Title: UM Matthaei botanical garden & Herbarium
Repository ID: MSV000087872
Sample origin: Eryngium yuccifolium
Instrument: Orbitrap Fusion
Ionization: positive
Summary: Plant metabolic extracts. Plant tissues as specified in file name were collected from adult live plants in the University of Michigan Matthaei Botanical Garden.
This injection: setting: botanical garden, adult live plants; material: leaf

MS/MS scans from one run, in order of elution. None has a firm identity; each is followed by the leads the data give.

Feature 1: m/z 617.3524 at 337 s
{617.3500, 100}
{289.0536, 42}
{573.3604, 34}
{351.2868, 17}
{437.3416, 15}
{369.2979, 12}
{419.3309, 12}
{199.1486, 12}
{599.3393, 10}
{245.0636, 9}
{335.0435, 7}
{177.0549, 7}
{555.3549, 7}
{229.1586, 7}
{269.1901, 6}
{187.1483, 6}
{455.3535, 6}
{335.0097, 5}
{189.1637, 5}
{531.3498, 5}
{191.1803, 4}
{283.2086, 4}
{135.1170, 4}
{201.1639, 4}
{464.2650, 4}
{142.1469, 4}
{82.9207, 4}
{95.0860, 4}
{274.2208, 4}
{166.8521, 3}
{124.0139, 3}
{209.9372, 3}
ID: Likely formula C29H54O12 ([M+Na]+, ion C29H54NaO12+). A better scan would help confirm this.
Assigned peaks: 617.3500 C29H54NaO12+ (precursor); 369.2979 C20H42NaO4+; 351.2868 C20H40NaO3+; 289.0536 C9H14NaO9+; 269.1901 C19H25O+; 245.0636 C8H14NaO7+; 229.1586 C16H21O+; 201.1639 C15H21+; 199.1486 C15H19+; 191.1803 C14H23+; 189.1637 C14H21+; 187.1483 C14H19+; 177.0549 C10H9O3+; 135.1170 C10H15+; 95.0860 C7H11+

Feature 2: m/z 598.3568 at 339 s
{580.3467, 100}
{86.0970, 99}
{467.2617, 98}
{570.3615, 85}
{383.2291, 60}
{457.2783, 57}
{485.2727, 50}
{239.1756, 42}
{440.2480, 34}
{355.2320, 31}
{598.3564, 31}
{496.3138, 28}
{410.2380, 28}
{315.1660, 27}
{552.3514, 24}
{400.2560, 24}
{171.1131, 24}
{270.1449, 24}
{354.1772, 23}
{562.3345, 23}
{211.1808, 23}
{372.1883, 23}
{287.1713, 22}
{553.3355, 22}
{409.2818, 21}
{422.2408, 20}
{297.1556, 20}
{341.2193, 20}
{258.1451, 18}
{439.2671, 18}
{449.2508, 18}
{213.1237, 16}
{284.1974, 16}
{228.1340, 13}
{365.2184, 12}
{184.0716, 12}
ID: Tentative composition C27H48N7O8+.
Assigned peaks: 598.3564 C27H48N7O8+ (precursor); 580.3467 C27H46N7O7+ (loss of H2O); 570.3615 C26H48N7O7+ (loss of CO); 562.3345 C27H44N7O6+ (loss of 2 H2O); 553.3355 C26H45N6O7+ (loss of CH3NO); 552.3514 C26H46N7O6+ (loss of CH2O2); 496.3138 C24H42N5O6+; 485.2727 C21H37N6O7+; 467.2617 C21H35N6O6+; 457.2783 C20H37N6O6+; 449.2508 C21H33N6O5+; 440.2480 C15H34N7O8+; 439.2671 C20H35N6O5+; 422.2408 C20H32N5O5+; 410.2380 C14H32N7O7+; 400.2560 C18H34N5O5+; 383.2291 C18H31N4O5+; 372.1883 C15H26N5O6+; 355.2320 C12H31N6O6+; 354.1772 C15H24N5O5+; 315.1660 C11H21N7O4+•; 284.1974 C14H26N3O3+; 270.1449 C12H20N3O4+; 258.1451 C11H20N3O4+; 239.1756 C13H23N2O2+; 213.1237 C10H17N2O3+; 211.1808 C12H23N2O+; 184.0716 C7H10N3O3+; 171.1131 C8H15N2O2+; 86.0970 C5H12N+

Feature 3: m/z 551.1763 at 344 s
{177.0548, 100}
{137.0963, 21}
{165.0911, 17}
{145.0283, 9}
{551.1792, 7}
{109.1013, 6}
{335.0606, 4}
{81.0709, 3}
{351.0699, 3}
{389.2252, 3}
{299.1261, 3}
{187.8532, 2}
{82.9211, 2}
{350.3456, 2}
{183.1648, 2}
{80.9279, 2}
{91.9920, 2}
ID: Likely formula C26H30O13 ([M+H]+, ion C26H31O13+).
Assigned peaks: 551.1792 C26H31O13+ (precursor); 177.0548 C10H9O3+; 165.0911 C10H13O2+; 145.0283 C9H5O2+; 137.0963 C9H13O+; 109.1013 C8H13+
Ranked candidates for C26H30O13 [M+H]+: C=CC1C(OC2OC(CO)C(OC(=O)C=Cc3ccc(O)c(OC)c3)C(O)C2O)OC=C2C(=O)OCCC21O (0.06); C=C1C(O)CC2C(C(=O)O)=COC(OC3OC(CO)C(O)C(O)C3OC(=O)C=Cc3ccc(O)c(OC)c3)C12 (0.04); C=C1C(O)CC2C(C(=O)O)=COC(OC3OC(COC(=O)C=Cc4ccc(O)c(OC)c4)C(O)C(O)C3O)C12 (0.04); something else (0.86)

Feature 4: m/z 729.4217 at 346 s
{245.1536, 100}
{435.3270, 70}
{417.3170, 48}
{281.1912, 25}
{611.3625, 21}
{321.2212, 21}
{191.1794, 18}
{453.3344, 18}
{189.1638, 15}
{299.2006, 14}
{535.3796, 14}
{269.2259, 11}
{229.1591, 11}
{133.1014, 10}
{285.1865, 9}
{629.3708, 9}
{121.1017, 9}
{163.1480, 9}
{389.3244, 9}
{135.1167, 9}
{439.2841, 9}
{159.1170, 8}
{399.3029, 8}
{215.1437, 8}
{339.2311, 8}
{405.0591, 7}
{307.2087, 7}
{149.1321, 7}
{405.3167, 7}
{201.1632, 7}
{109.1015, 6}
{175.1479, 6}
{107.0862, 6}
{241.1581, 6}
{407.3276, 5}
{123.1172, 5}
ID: Tentative composition C41H61O11+.
Assigned peaks: 629.3708 C36H53O9+; 535.3796 C35H51O4+; 439.2841 C28H39O4+; 435.3270 C30H43O2+; 417.3170 C30H41O+; 405.3167 C29H41O+; 321.2212 C23H29O+; 299.2006 C20H27O2+; 285.1865 C19H25O2+; 281.1912 C20H25O+; 245.1536 C16H21O2+; 229.1591 C16H21O+; 215.1437 C15H19O+; 191.1794 C14H23+; 189.1638 C14H21+; 175.1479 C13H19+; 163.1480 C12H19+; 159.1170 C12H15+; 149.1321 C11H17+; 135.1167 C10H15+; 133.1014 C10H13+; 123.1172 C9H15+; 121.1017 C9H13+; 109.1015 C8H13+; 107.0862 C8H11+

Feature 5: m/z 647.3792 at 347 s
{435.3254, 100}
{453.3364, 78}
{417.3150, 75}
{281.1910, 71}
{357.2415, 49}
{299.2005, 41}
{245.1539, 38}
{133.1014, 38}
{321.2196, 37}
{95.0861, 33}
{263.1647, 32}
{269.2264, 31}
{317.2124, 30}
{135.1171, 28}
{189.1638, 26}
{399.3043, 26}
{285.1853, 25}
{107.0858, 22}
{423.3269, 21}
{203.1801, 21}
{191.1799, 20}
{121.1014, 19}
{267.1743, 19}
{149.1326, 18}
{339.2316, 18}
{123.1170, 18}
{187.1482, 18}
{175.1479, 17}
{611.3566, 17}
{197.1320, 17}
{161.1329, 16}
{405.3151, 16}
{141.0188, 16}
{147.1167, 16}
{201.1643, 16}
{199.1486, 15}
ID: Ion formula C36H55O10+; adduct and structure open.
Assigned peaks: 453.3364 C30H45O3+; 423.3269 C29H43O2+; 417.3150 C30H41O+; 405.3151 C29H41O+; 317.2124 C20H29O3+; 299.2005 C20H27O2+; 285.1853 C19H25O2+; 281.1910 C20H25O+; 269.2264 C20H29+; 267.1743 C19H23O+; 263.1647 C16H23O3+; 245.1539 C16H21O2+; 203.1801 C15H23+; 201.1643 C15H21+; 199.1486 C15H19+; 191.1799 C14H23+; 189.1638 C14H21+; 187.1482 C14H19+; 175.1479 C13H19+; 161.1329 C12H17+; 149.1326 C11H17+; 147.1167 C11H15+; 141.0188 C6H5O4+; 135.1171 C10H15+; 133.1014 C10H13+; 123.1170 C9H15+; 121.1014 C9H13+; 107.0858 C8H11+; 95.0861 C7H11+

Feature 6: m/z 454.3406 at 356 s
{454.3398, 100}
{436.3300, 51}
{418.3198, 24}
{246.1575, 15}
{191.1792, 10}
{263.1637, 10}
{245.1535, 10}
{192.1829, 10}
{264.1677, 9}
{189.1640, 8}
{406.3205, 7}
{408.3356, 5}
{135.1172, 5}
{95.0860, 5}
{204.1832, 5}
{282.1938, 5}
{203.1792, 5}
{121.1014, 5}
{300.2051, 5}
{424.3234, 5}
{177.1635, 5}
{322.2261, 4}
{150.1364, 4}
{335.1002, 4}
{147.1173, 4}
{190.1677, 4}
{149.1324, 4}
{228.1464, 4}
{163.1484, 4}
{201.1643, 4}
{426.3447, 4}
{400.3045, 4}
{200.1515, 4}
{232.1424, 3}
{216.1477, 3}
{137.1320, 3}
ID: Ion formula C30H45O3+; adduct and structure open. The selected precursor is its M+1 isotope peak.

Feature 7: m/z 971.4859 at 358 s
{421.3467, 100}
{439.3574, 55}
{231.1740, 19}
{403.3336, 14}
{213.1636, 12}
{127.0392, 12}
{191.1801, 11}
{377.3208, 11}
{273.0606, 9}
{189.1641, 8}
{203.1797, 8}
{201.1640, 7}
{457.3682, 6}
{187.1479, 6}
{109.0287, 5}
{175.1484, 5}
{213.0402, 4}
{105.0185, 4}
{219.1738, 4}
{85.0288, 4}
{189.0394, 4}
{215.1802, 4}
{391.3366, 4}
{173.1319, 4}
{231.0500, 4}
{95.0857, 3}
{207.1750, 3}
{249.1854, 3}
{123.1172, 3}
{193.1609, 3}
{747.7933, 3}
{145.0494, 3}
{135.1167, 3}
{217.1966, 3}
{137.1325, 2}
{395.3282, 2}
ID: Tentative composition C48H75O20+.
Assigned peaks: 457.3682 C30H49O3+; 439.3574 C30H47O2+; 421.3467 C30H45O+; 377.3208 C28H41+; 273.0606 C11H13O8+; 213.1636 C16H21+; 213.0402 C9H9O6+; 203.1797 C15H23+; 201.1640 C15H21+; 191.1801 C14H23+; 189.1641 C14H21+; 187.1479 C14H19+; 175.1484 C13H19+; 127.0392 C6H7O3+; 109.0287 C6H5O2+; 105.0185 C3H5O4+

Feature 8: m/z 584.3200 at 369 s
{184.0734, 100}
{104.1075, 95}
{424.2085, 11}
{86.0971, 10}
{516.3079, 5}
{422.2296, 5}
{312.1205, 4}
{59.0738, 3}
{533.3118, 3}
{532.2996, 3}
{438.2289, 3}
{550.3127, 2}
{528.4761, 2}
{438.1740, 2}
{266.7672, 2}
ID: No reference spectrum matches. Formula: undetermined. By mass alone: 104.1075 C5H14NO+, 86.0971 C5H12N+. Commonly read as 104.1075 (choline), though other structures fit.

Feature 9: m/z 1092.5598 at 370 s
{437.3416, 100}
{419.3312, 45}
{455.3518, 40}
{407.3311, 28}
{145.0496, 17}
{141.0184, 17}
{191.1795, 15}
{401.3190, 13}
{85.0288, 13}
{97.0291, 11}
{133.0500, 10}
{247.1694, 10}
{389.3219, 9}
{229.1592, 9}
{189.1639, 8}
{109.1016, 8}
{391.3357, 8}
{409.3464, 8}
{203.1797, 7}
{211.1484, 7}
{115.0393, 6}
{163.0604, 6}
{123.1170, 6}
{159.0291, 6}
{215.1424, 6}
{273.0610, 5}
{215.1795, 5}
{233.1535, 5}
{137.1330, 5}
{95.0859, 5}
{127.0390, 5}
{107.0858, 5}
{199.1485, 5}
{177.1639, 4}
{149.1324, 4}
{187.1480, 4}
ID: [M+NH4]+ of C52H82O23; a weak lead is gordonoside L, CC1(C)CCC2(C(=O)OC3OC(CO)C(O)C(O)C3O)C(O)CC3(C)C(=CCC4C5(C)CCC(OC6OC(C(=O)O)C(O)C(OC7OCC(O)C(O)C7OC7OCC(O)C(O)C7O)C6O)C(C)(C)C5CCC43C)C2C1 or something close to it.
Assigned peaks: 455.3518 C30H47O3+; 437.3416 C30H45O2+; 419.3312 C30H43O+; 409.3464 C29H45O+; 407.3311 C29H43O+; 391.3357 C29H43+; 389.3219 C29H41+; 273.0610 C11H13O8+; 247.1694 C16H23O2+; 233.1535 C15H21O2+; 229.1592 C16H21O+; 215.1795 C16H23+; 211.1484 C16H19+; 203.1797 C15H23+; 199.1485 C15H19+; 191.1795 C14H23+; 189.1639 C14H21+; 187.1480 C14H19+; 177.1639 C13H21+; 163.0604 C6H11O5+; 159.0291 C6H7O5+; 149.1324 C11H17+; 145.0496 C6H9O4+; 141.0184 C6H5O4+; 137.1330 C10H17+; 133.0500 C5H9O4+; 127.0390 C6H7O3+; 123.1170 C9H15+; 115.0393 C5H7O3+; 109.1016 C8H13+; 107.0858 C8H11+; 97.0291 C5H5O2+; 95.0859 C7H11+; 85.0288 C4H5O2+

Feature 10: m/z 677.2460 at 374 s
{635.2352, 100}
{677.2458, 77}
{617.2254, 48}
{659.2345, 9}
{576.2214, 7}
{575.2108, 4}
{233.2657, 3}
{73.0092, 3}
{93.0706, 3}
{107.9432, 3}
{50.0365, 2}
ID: Tentative composition C33H41O15+.
Assigned peaks: 677.2458 C33H41O15+ (precursor); 659.2345 C33H39O14+ (loss of H2O); 635.2352 C31H39O14+ (loss of C2H2O); 617.2254 C31H37O13+ (loss of C2H4O2)

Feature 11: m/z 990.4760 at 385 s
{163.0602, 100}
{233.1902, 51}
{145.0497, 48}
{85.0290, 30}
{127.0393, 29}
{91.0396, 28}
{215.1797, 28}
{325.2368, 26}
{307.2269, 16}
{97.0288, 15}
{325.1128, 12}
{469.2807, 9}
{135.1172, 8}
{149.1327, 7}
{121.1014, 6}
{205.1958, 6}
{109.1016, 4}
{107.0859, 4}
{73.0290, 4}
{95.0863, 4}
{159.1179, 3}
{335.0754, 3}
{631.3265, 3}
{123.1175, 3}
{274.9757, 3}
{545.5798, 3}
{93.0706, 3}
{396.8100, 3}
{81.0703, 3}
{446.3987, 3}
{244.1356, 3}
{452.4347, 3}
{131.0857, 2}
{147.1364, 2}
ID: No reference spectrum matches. Formula: undetermined. By mass alone: 149.1327 C11H17+, 135.1172 C10H15+, 127.0393 C6H7O3+, 121.1014 C9H13+, 97.0288 C5H5O2+, 91.0396 C3H7O3+, 85.0290 C4H5O2+.

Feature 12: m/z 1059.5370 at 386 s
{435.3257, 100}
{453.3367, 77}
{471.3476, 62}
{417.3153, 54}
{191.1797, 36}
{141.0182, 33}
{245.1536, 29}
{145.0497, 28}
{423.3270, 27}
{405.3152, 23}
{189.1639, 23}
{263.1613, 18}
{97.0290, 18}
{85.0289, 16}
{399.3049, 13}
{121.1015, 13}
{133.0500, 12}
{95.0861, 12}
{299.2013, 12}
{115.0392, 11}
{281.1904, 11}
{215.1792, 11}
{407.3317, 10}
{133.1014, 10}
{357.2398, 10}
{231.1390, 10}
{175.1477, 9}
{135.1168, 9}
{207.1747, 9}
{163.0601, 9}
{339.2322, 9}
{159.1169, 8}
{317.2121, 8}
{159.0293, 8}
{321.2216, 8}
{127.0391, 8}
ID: [M+H]+ of C52H82O22; a weak lead is CC=C(C)C(=O)OC1C(O)C(C)(C)CC2C3=CCC4C5(C)CCC(OC6OC(C(=O)O)C(O)C(OC7OCC(O)C(O)C7O)C6OC6OC(CO)C(O)C(O)C6O)C(C)(C)C5CCC4(C)C3(C)C(O)C(O)C21CO or something close to it.
Assigned peaks: 471.3476 C30H47O4+; 453.3367 C30H45O3+; 435.3257 C30H43O2+; 423.3270 C29H43O2+; 417.3153 C30H41O+; 407.3317 C29H43O+; 405.3152 C29H41O+; 399.3049 C30H39+; 339.2322 C23H31O2+; 321.2216 C23H29O+; 317.2121 C20H29O3+; 299.2013 C20H27O2+; 281.1904 C20H25O+; 245.1536 C16H21O2+; 231.1390 C15H19O2+; 215.1792 C16H23+; 207.1747 C14H23O+; 191.1797 C14H23+; 189.1639 C14H21+; 175.1477 C13H19+; 163.0601 C6H11O5+; 159.1169 C12H15+; 159.0293 C6H7O5+; 145.0497 C6H9O4+; 141.0182 C6H5O4+; 135.1168 C10H15+; 133.1014 C10H13+; 133.0500 C5H9O4+; 127.0391 C6H7O3+; 121.1015 C9H13+; 115.0392 C5H7O3+; 97.0290 C5H5O2+; 95.0861 C7H11+; 85.0289 C4H5O2+

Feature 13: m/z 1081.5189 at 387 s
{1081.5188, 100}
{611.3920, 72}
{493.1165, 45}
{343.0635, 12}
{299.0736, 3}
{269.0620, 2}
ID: [M+Na]+ of C52H82O22; a weak lead is Eryngioside 94A, CC=C(C)C(=O)OC1C(O)C2(CO)C(CC1(C)C)C1=CCC3C4(C)CCC(OC5OC(C(=O)O)C(O)C(OC6OCC(O)C(O)C6O)C5OC5OC(CO)C(O)C(O)C5O)C(C)(C)C4CCC3(C)C1(C)C(O)C2O or something close to it.
Assigned peaks: 1081.5188 C52H82NaO22+ (precursor); 611.3920 C35H56NaO7+; 493.1165 C17H26NaO15+; 343.0635 C12H16NaO10+; 299.0736 C11H16NaO8+

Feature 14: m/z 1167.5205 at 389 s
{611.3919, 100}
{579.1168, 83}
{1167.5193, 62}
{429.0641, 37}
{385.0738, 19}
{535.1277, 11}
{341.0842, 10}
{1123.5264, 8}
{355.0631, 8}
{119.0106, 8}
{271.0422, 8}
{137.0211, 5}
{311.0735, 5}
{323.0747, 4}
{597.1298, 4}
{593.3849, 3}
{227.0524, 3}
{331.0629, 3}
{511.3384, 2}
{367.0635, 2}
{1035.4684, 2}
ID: Ion formula C55H84NaO25+; adduct and structure open. This ion alone may not settle the call. Some main peaks are unassigned, so the spectrum may be mixed.

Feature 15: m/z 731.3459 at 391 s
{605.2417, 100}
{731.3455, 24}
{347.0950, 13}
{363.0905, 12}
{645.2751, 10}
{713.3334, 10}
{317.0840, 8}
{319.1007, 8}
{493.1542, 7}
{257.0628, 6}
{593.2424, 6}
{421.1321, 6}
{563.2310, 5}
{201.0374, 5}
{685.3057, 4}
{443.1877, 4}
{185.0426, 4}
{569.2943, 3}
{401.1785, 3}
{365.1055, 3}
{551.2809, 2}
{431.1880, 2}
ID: Tentative composition C33H56NaO16+.
Assigned peaks: 731.3455 C33H56NaO16+ (precursor); 685.3057 C31H50NaO15+ (loss of C2H6O); 605.2417 C25H42NaO15+; 593.2424 C24H42NaO15+; 563.2310 C23H40NaO14+; 493.1542 C18H30NaO14+; 421.1321 C15H26NaO12+; 363.0905 C12H20NaO11+; 347.0950 C12H20NaO10+; 319.1007 C11H20NaO9+; 201.0374 C6H10NaO6+
